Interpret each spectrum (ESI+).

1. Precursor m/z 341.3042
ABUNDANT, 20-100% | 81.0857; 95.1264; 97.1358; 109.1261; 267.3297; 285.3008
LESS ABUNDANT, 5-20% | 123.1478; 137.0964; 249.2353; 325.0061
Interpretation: Composition C21H41O3+; not identified further. This scan alone may not settle the call. RT 64.4 min.

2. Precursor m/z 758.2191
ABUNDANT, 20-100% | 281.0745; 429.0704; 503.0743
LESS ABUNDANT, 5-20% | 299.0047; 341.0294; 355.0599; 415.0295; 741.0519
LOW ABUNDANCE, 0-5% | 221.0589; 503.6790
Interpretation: Reads as siloxane background ion. This scan alone may not settle the call. Confidence 0.93. RT 64.6 min.

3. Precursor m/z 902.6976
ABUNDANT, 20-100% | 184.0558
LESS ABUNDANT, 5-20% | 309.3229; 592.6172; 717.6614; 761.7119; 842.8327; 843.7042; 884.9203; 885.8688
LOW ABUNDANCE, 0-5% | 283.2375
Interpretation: Best ion formula, uncertain: C54H97NO7P+. This scan alone may not settle the call. Much of the strong signal is not assigned to this ion. RT 63.9 min.

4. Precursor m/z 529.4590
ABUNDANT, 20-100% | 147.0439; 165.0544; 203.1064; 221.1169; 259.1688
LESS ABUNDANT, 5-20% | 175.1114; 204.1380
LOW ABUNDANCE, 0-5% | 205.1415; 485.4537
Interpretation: Tentatively CCCCCCCCCCCCCCCCCCOC(=O)C=Cc1cc(C(C)(C)C)c(O)c(C(C)(C)C)c1 or a related isomer (C35H60O3, [M+H]+). Class: Fatty Acyls. Confidence 0.70. RT 64.1 min.
Chance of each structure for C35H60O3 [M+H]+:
  CCCCCCCCCCCCCCCCCCOC(=O)C=Cc1cc(C(C)(C)C)c(O)c(C(C)(C)C)c1: 70%
  none of these: 30%

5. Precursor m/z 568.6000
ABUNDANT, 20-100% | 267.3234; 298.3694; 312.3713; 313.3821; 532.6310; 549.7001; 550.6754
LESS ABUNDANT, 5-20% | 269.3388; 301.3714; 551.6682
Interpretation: Best ion formula, uncertain: C37H78NO2+. This scan alone may not settle the call. RT 63.8 min.

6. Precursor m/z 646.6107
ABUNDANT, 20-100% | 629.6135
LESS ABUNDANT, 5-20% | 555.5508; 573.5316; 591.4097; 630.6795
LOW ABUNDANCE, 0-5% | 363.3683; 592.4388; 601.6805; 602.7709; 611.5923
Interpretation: Best ion formula, uncertain: C42H80NO3+. RT 63.3 min.

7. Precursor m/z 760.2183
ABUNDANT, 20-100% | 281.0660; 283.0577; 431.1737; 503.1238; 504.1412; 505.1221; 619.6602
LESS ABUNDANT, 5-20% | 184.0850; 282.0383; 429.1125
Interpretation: Reads as siloxane background ion. This scan alone may not settle the call. Confidence 0.93. RT 64.3 min.

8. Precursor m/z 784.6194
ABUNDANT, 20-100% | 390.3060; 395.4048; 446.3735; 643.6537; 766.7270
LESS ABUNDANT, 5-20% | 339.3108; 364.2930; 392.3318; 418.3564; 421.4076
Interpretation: Best ion formula, uncertain: C45H87NO7P+. This scan alone may not settle the call. RT 63.7 min.

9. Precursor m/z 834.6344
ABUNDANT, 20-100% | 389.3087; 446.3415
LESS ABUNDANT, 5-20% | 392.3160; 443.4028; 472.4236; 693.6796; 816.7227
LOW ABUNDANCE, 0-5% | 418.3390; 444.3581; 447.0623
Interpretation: Composition C49H89NO7P+; not identified further. Class: Glycerophospholipids. This scan alone may not settle the call. Confidence 0.96. RT 63.7 min.

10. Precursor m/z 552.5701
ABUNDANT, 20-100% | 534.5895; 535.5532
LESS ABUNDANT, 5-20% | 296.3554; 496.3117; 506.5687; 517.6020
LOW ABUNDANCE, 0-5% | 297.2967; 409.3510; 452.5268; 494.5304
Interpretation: Best ion formula, uncertain: C36H74NO2+. This scan alone may not settle the call. RT 63.4 min.

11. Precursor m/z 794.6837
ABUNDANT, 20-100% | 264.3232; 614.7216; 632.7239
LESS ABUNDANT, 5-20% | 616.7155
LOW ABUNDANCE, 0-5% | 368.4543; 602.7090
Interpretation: Composition C48H92NO7+; not identified further. This scan alone may not settle the call. Much of the strong signal is not assigned to this ion. RT 64.6 min.

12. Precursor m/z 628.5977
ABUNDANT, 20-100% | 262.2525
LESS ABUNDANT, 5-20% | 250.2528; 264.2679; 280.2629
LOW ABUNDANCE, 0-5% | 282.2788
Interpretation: Assigned ions: 280.2629 C18H34NO+, 264.2679 C18H34N+, 262.2525 C18H32N+. Tentatively the lipid Cer 42:3;O2 (C42H79NO3, [M+H-H2O]+). Confidence 0.57. RT 63.1 min.

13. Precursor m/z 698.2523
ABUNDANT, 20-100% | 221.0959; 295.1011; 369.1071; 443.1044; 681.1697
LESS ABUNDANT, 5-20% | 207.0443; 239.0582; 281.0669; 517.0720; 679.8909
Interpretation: Reads as siloxane background ion. This scan alone may not settle the call. Confidence 0.93. RT 64.6 min.

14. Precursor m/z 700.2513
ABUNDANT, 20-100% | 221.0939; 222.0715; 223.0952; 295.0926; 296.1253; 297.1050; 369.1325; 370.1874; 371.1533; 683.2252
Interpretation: Reads as siloxane background ion. This scan alone may not settle the call. Confidence 0.93. RT 64.7 min.

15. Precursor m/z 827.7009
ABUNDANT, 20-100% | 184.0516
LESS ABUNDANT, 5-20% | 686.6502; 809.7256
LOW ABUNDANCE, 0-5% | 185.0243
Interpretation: Tentatively the lipid HexCer 42:2;O2 (C48H91NO8, [M+NH4]+). This scan alone may not settle the call. Confidence 0.56. RT 62.9 min.

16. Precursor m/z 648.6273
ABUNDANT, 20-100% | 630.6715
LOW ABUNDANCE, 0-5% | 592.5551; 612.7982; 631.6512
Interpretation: Composition C42H82NO3+; not identified further. This scan alone may not settle the call. Much of the strong signal is not assigned to this ion. RT 64.7 min.

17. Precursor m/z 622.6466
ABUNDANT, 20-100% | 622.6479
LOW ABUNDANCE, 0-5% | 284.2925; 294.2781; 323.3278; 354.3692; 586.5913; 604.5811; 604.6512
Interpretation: Best ion formula, uncertain: C41H84NO2+. This scan alone may not settle the call. RT 63.8 min.

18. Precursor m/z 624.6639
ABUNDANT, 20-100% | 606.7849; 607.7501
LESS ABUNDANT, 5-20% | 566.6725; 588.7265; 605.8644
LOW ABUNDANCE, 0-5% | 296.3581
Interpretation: Composition C41H86NO2+; not identified further. This scan alone may not settle the call. RT 63.8 min.

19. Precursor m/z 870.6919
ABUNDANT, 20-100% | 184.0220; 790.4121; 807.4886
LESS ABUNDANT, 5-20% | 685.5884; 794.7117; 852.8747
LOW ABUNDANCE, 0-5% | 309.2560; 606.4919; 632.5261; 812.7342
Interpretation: Composition C50H97NO8P+; not identified further. This scan alone may not settle the call. RT 64.6 min.

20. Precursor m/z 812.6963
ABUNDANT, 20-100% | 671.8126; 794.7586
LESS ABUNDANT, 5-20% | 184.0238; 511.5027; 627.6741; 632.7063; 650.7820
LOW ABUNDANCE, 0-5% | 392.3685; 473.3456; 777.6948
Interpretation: Best ion formula, uncertain: C48H94NO8+. This scan alone may not settle the call. Much of the strong signal is not assigned to this ion. RT 64.4 min.

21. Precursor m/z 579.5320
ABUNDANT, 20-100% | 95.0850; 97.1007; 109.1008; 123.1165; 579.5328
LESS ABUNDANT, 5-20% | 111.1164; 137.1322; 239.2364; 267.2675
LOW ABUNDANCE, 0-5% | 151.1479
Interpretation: Fragments: 123.1165 C9H15+, 109.1008 C8H13+, 97.1007 C7H13+, 95.0850 C7H11+. Best ion formula, uncertain: C37H71O4+. RT 64.3 min.

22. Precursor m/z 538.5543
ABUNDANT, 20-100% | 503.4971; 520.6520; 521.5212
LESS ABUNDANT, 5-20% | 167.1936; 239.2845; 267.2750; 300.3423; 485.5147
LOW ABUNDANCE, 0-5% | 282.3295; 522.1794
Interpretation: Composition C35H72NO2+; not identified further. This scan alone may not settle the call. RT 63.4 min.

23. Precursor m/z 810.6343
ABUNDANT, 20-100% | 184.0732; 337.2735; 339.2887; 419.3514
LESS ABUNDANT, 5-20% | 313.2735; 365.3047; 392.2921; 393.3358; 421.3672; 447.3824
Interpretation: Best ion formula, uncertain: C47H89NO7P+. Class: Glycerophospholipids. Confidence 0.86. RT 64.5 min.

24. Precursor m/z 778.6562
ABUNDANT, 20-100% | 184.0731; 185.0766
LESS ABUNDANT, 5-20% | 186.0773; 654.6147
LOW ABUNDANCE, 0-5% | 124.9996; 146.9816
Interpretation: Tentatively the lipid PC O-36:0 (C44H90NO7P, [M+H]+). What was isolated is the M+2 isotope of that ion. Confidence 0.61. RT 64.0 min.

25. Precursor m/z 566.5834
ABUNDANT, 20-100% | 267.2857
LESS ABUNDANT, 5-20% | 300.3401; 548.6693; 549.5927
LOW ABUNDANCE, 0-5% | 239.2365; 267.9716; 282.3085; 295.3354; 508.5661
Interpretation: Best ion formula, uncertain: C37H76NO2+. This scan alone may not settle the call. Much of the strong signal is not assigned to this ion. RT 64.7 min.

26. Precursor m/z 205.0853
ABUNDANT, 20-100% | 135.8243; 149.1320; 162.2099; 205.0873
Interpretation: Best ion formula, uncertain: C12H13O3+. RT 64.6 min.

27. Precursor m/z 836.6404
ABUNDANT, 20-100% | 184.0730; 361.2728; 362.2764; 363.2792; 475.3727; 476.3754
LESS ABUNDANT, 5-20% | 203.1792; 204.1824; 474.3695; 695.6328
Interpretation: Best ion formula, uncertain: C49H89NO7P+. What was isolated is the M+2 isotope of that ion. Confidence 0.72. RT 64.2 min.

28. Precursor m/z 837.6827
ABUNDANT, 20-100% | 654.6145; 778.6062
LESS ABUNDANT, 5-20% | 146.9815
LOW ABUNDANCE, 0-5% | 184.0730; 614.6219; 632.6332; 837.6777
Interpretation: Probably SM 42:1;O2, C47H95N2O6P, as [M+Na]+. Confidence 0.83. RT 64.1 min.

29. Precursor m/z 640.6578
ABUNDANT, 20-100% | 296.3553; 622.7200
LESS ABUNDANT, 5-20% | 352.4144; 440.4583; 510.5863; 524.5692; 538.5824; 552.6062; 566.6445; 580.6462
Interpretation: Reads as inorganic or metal-containing ion. Confidence 0.65. RT 64.0 min.

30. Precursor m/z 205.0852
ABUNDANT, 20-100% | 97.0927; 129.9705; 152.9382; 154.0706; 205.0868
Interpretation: Best ion formula, uncertain: C12H13O3+. RT 63.5 min.

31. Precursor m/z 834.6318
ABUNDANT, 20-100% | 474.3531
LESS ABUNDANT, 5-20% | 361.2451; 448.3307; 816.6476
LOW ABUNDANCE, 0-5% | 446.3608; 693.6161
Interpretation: Composition C49H89NO7P+; not identified further. This scan alone may not settle the call. RT 64.7 min.

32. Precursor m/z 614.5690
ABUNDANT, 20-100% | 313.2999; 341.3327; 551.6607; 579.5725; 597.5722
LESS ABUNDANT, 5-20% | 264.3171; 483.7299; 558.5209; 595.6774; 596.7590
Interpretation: Best ion formula, uncertain: C37H76NO5+. This scan alone may not settle the call. RT 64.3 min.

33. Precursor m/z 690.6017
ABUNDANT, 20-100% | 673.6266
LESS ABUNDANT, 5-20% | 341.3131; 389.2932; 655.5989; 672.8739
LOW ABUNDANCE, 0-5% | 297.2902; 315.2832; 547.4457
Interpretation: Reads as inorganic or metal-containing ion. Confidence 0.80. RT 64.4 min.

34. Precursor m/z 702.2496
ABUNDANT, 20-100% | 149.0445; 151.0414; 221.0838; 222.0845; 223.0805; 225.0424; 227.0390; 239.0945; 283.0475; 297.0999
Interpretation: No formula scored well. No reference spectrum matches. RT 64.8 min.

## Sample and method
Species: Homo sapiens
Mass spectrometer: LTQ Orbitrap Velos
Material: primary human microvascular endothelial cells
Treatment: icMERS-CoV infection
Time: 0 h
Method: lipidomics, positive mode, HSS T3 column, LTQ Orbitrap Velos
Extract: MPLEx chloroform phase (lipids)
Project: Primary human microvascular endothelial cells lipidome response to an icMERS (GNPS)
